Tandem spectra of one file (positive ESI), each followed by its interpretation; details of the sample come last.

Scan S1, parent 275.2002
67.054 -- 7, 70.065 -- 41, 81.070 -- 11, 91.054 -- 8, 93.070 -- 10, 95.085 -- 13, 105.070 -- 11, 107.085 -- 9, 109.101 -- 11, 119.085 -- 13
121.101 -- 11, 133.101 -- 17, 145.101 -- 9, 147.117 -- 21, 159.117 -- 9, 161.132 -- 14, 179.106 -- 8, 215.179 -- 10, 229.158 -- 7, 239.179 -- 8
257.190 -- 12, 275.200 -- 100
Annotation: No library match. No confident formula. Neutral losses: H2O to 257.190, 2 H2O to 239.179, C2H6O to 229.158, C2H4O2 to 215.179. Small ions: 161.132 C12H17+, 159.117 C12H15+, 147.117 C11H15+, 145.101 C11H13+, 133.101 C10H13+, 119.085 C9H11+, 109.101 C8H13+, 107.085 C8H11+, 105.070 C8H9+, 95.085 C7H11+, 93.070 C7H9+, 91.054 C7H7+, 81.070 C6H9+, 70.065 C4H8N+, 67.054 C5H7+. Possible markers: 91.054 (benzyl or tropylium), 70.065 (proline immonium). Elutes at 5.0 min.

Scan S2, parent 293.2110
67.054 -- 12 = C5H7+, 81.070 -- 19 = C6H9+, 93.070 -- 14 = C7H9+, 95.085 -- 17 = C7H11+, 107.085 -- 12 = C8H11+, 109.101 -- 10 = C8H13+, 119.085 -- 11 = C9H11+, 121.101 -- 12, 133.101 -- 12 = C10H13+, 139.039 -- 18 = C7H7O3+
142.086 -- 100, 143.090 -- 11, 145.101 -- 9 = C11H13+, 147.117 -- 10 = C11H15+, 149.096 -- 9 = C10H13O+, 151.112 -- 10 = C10H15O+, 159.117 -- 9 = C12H15+, 257.080 -- 35, 257.190 -- 9 = C18H25O+ (loss of 2 H2O), 275.091 -- 9
275.200 -- 44 = C18H27O2+ (loss of H2O), 293.208 -- 30 = C18H29O3+ (precursor)
Annotation: The ion is C18H29O3+. Estimated probability 1.00. Elutes at 5.1 min.

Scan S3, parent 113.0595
53.003 -- 2, 67.054 -- 2, 68.050 -- 1, 69.034 -- 66 = C4H5O+ (loss of C2H4O), 69.070 -- 2, 70.029 -- 3, 70.037 -- 2, 70.065 -- 2, 79.054 -- 2, 95.085 -- 2
96.008 -- 2, 96.081 -- 4, 113.060 -- 100 = C6H9O2+ (precursor)
Annotation: Tentatively (Hydroxyethyl)methacrylate, C=C(C)C(=O)OCCO (C6H10O3, [M+H-H2O]+). Estimated probability 0.67. Elutes at 5.1 min.
Chance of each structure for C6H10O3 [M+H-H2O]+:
  (Hydroxyethyl)methacrylate, C=C(C)C(=O)OCCO: 0.67
  none of these: 0.33

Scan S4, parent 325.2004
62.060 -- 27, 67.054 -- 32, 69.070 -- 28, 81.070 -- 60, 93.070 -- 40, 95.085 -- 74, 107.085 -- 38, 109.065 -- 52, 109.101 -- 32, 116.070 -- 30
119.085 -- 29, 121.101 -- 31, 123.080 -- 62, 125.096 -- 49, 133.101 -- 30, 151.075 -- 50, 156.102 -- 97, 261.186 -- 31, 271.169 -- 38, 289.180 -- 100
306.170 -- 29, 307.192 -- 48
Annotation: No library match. No confident formula. Neutral losses: 2 H2O to 289.180, 3 H2O to 271.169, CH2O2 + H2O to 261.186. Small ions: 133.101 C10H13+, 125.096 C8H13O+, 123.080 C8H11O+, 119.085 C9H11+, 116.070 C5H10NO2+, 109.101 C8H13+, 109.065 C7H9O+, 107.085 C8H11+, 95.085 C7H11+, 93.070 C7H9+, 81.070 C6H9+, 69.070 C5H9+, 67.054 C5H7+, 62.060 C2H8NO+. Elutes at 5.1 min.

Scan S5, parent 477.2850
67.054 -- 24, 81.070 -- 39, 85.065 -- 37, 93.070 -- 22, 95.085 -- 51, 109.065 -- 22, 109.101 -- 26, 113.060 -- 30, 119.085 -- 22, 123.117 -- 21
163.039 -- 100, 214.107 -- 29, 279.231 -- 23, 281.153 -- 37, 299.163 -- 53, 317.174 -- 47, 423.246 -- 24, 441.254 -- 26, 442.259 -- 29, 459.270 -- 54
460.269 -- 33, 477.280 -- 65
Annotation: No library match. No confident formula. Small ions: 123.117 C9H15+, 119.085 C9H11+, 113.060 C6H9O2+, 109.101 C8H13+, 109.065 C7H9O+, 95.085 C7H11+, 93.070 C7H9+, 85.065 C5H9O+, 81.070 C6H9+, 67.054 C5H7+. Elutes at 5.1 min.

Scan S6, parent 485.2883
67.054 -- 3 = C5H7+, 85.065 -- 12 = C5H9O+, 95.049 -- 5 = C6H7O+, 95.085 -- 2, 97.065 -- 7 = C6H9O+, 109.065 -- 3, 113.060 -- 13 = C6H9O2+, 265.158 -- 6 = C19H21O+, 267.174 -- 22 = C19H23O+, 295.205 -- 4 = C21H27O+
297.221 -- 17 = C21H29O+, 351.231 -- 11 = C24H31O2+, 391.262 -- 10 = C27H35O2+ (loss of H7NaO4), 407.257 -- 3, 409.273 -- 20 = C27H37O3+ (loss of H5NaO3), 425.268 -- 4 = C27H37O4+ (loss of H5NaO2), 427.283 -- 12 = C27H39O4+ (loss of H3NaO2), 443.278 -- 3, 445.294 -- 75 = C27H41O5+ (loss of HNaO), 467.275 -- 6 = C27H40NaO5+ (loss of H2O)
468.279 -- 4, 485.286 -- 100 = C27H42NaO6+ (precursor)
Annotation: C27H42NaO6+; most likely C27H42O6 as [M+Na]+. No structure assigned. Estimated probability 0.77. Elutes at 5.2 min.

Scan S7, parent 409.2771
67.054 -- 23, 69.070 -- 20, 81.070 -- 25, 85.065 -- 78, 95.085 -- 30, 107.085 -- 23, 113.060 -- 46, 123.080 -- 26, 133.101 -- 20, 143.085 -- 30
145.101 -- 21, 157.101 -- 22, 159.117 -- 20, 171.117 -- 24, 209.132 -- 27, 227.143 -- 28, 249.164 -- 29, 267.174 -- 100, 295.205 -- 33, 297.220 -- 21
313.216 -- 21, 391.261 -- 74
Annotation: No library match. No confident formula. Small ions: 171.117 C13H15+, 159.117 C12H15+, 157.101 C12H13+, 145.101 C11H13+, 143.085 C11H11+, 133.101 C10H13+, 123.080 C8H11O+, 113.060 C6H9O2+, 107.085 C8H11+, 95.085 C7H11+, 85.065 C5H9O+, 81.070 C6H9+, 69.070 C5H9+, 67.054 C5H7+. Elutes at 5.3 min.

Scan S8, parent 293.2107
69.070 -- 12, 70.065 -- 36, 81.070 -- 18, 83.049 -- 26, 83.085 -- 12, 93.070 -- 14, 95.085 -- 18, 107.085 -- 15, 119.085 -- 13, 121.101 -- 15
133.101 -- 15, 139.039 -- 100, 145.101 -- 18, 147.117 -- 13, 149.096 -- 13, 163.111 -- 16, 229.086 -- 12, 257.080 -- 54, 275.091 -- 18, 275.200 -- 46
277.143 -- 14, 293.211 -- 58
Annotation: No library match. No confident formula. Neutral losses: H2O to 275.200. Small ions: 163.111 C11H15O+, 149.096 C10H13O+, 147.117 C11H15+, 145.101 C11H13+, 139.039 C7H7O3+, 133.101 C10H13+, 119.085 C9H11+, 107.085 C8H11+, 95.085 C7H11+, 93.070 C7H9+, 83.085 C6H11+, 83.049 C5H7O+, 81.070 C6H9+, 70.065 C4H8N+, 69.070 C5H9+. Possible markers: 70.065 (proline immonium). Elutes at 5.3 min.

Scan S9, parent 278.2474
70.065 -- 66 = C4H8N+, 71.068 -- 2, 278.247 -- 100 = C18H32NO+ (precursor)
Annotation: C18H32NO+; most likely C18H31NO as [M+H]+. No structure assigned. Estimated probability 0.74. Elutes at 5.3 min.

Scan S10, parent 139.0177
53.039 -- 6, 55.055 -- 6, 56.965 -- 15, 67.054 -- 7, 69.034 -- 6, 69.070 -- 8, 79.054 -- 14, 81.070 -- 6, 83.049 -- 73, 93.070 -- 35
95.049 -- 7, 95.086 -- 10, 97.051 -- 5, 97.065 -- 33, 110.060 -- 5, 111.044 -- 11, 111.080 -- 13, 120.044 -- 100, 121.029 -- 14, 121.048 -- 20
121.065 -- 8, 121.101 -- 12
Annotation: Probably not a sample metabolite as such: calcium adduct ion, CaC4H7N2O+. A better scan would help confirm this. Estimated probability 0.77. Elutes at 5.3 min.

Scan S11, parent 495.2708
131.047 -- 1 = C7H8NaO+, 135.080 -- 1, 369.203 -- 1 = C21H30NaO4+, 387.213 -- 17 = C21H32NaO5+, 388.217 -- 2, 436.245 -- 6, 437.244 -- 1, 454.257 -- 2, 455.271 -- 1, 495.271 -- 100 = C28H40NaO6+ (precursor)
Annotation: Best ion formula, uncertain: C28H40NaO6+. Another ion of the same compound would help confirm this. Estimated probability 0.74. Elutes at 5.4 min.

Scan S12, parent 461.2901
81.070 -- 17 = C6H9+, 85.065 -- 41 = C5H9O+, 95.085 -- 20 = C7H11+, 107.085 -- 15 = C8H11+, 113.060 -- 32 = C6H9O2+, 170.117 -- 16, 214.107 -- 35, 229.158 -- 18 = C16H21O+, 257.153 -- 17 = C17H21O2+, 265.158 -- 22
283.169 -- 90 = C19H23O2+, 295.205 -- 19 = C21H27O+, 301.179 -- 20 = C19H25O3+, 367.226 -- 22 = C24H31O3+ (loss of C3H10O3), 385.237 -- 33 = C24H33O4+ (loss of C3H8O2), 407.257 -- 50 = C27H35O3+ (loss of 3 H2O), 408.257 -- 15, 425.267 -- 72 = C27H37O4+ (loss of 2 H2O), 426.268 -- 22, 443.277 -- 100 = C27H39O5+ (loss of H2O)
444.279 -- 26, 461.292 -- 62 = C27H41O6+ (precursor)
Annotation: C27H41O6+; most likely C27H40O6 as [M+H]+. No structure assigned. Likely class: Steroids and steroid derivatives. Estimated probability 0.74. Elutes at 5.4 min.

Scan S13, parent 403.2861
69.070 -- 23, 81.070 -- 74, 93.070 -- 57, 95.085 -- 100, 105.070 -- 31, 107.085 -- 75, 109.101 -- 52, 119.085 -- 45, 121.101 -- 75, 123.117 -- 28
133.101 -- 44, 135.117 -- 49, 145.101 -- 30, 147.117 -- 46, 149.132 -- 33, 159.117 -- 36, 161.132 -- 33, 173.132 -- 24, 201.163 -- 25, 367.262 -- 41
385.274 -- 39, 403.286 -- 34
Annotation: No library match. Ranked ion formulas (unconfirmed): C22H43O4S+, score 0.15. Small ions: 173.132 C13H17+, 161.132 C12H17+, 159.117 C12H15+, 149.132 C11H17+, 147.117 C11H15+, 145.101 C11H13+, 135.117 C10H15+, 133.101 C10H13+, 123.117 C9H15+, 119.085 C9H11+, 109.101 C8H13+, 107.085 C8H11+, 105.070 C8H9+, 95.085 C7H11+, 93.070 C7H9+, 81.070 C6H9+, 69.070 C5H9+. Elutes at 5.5 min.

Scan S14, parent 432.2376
95.085 -- 9 = C7H11+, 105.070 -- 10 = C8H9+, 107.085 -- 13 = C8H11+, 119.085 -- 100 = C9H11+, 135.080 -- 36 = C9H11O+, 145.101 -- 8 = C11H13+, 147.117 -- 10 = C11H15+, 154.086 -- 10 = C8H12NO2+, 159.117 -- 8 = C12H15+, 161.132 -- 27 = C12H17+
200.092 -- 8 = C9H14NO4+, 214.107 -- 9 = C10H16NO4+, 215.179 -- 11 = C16H23+, 253.195 -- 9 = C19H25+, 255.210 -- 11 = C19H27+, 269.190 -- 29 = C19H25O+, 270.193 -- 9, 271.206 -- 14 = C19H27O+, 287.200 -- 25 = C19H27O2+, 288.204 -- 8
413.302 -- 24, 432.241 -- 46 = C24H34NO6+ (precursor)
Annotation: Best ion formula, uncertain: C24H34NO6+. Estimated probability 0.81. Elutes at 5.5 min.

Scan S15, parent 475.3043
55.055 -- 17 = C4H7+, 59.049 -- 27 = C3H7O+, 69.070 -- 6 = C5H9+, 81.070 -- 19 = C6H9+, 83.085 -- 59 = C6H11+, 109.065 -- 10 = C7H9O+, 123.117 -- 43 = C9H15+, 127.075 -- 46 = C7H11O2+, 161.096 -- 9 = C11H13O+, 163.111 -- 6 = C11H15O+
187.075 -- 8 = C12H11O2+, 189.091 -- 11 = C12H13O2+, 191.106 -- 30 = C12H15O2+, 215.143 -- 11 = C15H19O+, 217.122 -- 7 = C14H17O2+, 243.138 -- 7 = C16H19O2+, 273.184 -- 6 = C18H25O2+, 285.221 -- 21 = C20H29O+, 313.216 -- 100 = C21H29O2+, 314.219 -- 12
331.226 -- 42 = C21H31O3+, 332.230 -- 6
Annotation: C28H43O6+; most likely C28H42O6 as [M+H]+. No structure assigned. Estimated probability 0.75. Elutes at 5.6 min.

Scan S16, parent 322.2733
62.060 -- 100 = C2H8NO+, 67.054 -- 6 = C5H7+, 79.054 -- 3, 81.070 -- 10 = C6H9+, 93.070 -- 6 = C7H9+, 95.085 -- 10 = C7H11+, 107.085 -- 6 = C8H11+, 109.101 -- 5 = C8H13+, 121.101 -- 6, 123.117 -- 3
135.117 -- 5 = C10H15+, 145.101 -- 4, 149.132 -- 3, 159.117 -- 4, 163.148 -- 3, 173.132 -- 3, 177.163 -- 4, 243.211 -- 6 = C18H27+ (loss of C2H9NO2), 261.221 -- 6 = C18H29O+ (loss of C2H7NO), 280.263 -- 4 = C18H34NO+ (loss of C2H2O)
304.263 -- 3, 322.273 -- 23 = C20H36NO2+ (precursor)
Annotation: A weak lead: NAE 18:3, C20H35NO2, [M+H]+. Estimated probability 0.97. Elutes at 5.7 min.

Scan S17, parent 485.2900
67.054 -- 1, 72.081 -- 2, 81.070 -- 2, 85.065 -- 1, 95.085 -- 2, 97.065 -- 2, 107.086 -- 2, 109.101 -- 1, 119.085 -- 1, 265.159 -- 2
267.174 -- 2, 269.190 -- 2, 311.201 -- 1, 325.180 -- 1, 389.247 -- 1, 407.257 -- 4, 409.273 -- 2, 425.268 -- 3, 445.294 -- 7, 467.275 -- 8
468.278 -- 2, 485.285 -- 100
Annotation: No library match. No confident formula. Neutral losses: C2H4O2 to 425.268. Small ions: 119.085 C9H11+, 109.101 C8H13+, 107.086 C8H11+, 97.065 C6H9O+, 95.085 C7H11+, 85.065 C5H9O+, 81.070 C6H9+, 72.081 C4H10N+, 67.054 C5H7+. Elutes at 5.7 min.

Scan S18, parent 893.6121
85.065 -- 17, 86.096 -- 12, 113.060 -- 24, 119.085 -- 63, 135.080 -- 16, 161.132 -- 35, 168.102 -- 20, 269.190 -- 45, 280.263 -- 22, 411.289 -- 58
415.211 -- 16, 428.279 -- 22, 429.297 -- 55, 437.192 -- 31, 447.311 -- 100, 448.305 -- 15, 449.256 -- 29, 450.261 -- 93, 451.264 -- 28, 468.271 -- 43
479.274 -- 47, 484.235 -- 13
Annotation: Possibly a dimer of the ion at 447.311. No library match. No confident formula. Small ions: 168.102 C9H14NO2+, 161.132 C12H17+, 135.080 C9H11O+, 119.085 C9H11+, 113.060 C6H9O2+, 86.096 C5H12N+, 85.065 C5H9O+. Elutes at 5.8 min.

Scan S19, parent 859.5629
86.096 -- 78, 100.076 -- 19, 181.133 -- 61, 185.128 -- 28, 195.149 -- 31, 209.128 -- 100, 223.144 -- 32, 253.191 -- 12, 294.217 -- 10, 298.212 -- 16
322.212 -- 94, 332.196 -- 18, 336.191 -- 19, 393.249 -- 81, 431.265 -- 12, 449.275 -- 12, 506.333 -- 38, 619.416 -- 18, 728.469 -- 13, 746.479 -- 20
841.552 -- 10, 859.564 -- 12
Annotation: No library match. No confident formula. Neutral losses: H2O to 841.552. Small ions: 100.076 C5H10NO+, 86.096 C5H12N+. Possible markers: 86.096 (leucine or isoleucine immonium). Elutes at 5.8 min.

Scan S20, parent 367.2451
55.054 -- 14 = C4H7+, 67.054 -- 26 = C5H7+, 69.070 -- 16 = C5H9+, 71.085 -- 27 = C5H11+, 79.054 -- 13 = C6H7+, 81.070 -- 31 = C6H9+, 83.085 -- 12 = C6H11+, 91.054 -- 13 = C7H7+, 93.070 -- 19 = C7H9+, 95.085 -- 22 = C7H11+
97.101 -- 11 = C7H13+, 99.080 -- 25 = C6H11O+, 105.070 -- 15 = C8H9+, 107.085 -- 25 = C8H11+, 109.101 -- 25 = C8H13+, 119.085 -- 12 = C9H11+, 121.101 -- 14, 125.096 -- 15 = C8H13O+, 133.101 -- 28 = C10H13+, 151.112 -- 18 = C10H15O+
275.200 -- 22 = C18H27O2+ (loss of C3H8O3), 293.210 -- 100 = C18H29O3+ (loss of C3H6O2)
Annotation: Best ion formula, uncertain: C21H35O5+. Estimated probability 0.74. Elutes at 5.9 min.

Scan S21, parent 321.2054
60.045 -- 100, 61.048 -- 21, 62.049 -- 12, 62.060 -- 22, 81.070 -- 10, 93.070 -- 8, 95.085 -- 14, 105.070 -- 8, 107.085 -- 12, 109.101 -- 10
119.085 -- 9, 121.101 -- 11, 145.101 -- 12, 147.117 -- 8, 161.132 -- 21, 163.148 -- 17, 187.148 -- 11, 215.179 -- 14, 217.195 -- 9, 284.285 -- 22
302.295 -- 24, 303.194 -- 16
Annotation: Best ion formula, uncertain: C19H29O4+. Elutes at 5.9 min.

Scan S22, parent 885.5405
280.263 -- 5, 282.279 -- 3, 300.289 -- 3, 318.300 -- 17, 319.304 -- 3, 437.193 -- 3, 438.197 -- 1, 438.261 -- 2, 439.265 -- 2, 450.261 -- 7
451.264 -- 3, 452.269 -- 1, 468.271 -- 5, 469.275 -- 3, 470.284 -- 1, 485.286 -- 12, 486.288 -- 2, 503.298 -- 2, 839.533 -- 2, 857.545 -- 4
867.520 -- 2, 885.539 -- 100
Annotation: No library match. No confident formula. Neutral losses: CO to 857.545, CH2O2 to 839.533. Elutes at 5.9 min.

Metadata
Species: Alternaria
Mass spectrometer: Q Exactive
Preparation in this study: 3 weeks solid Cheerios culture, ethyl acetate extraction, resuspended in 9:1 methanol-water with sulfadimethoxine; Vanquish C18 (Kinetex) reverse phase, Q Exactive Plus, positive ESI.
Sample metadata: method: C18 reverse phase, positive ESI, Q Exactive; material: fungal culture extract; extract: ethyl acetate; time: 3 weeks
Data set: Chemical and Genetic Fungal Diversity
Tags: LCMS, ALTERNARIA
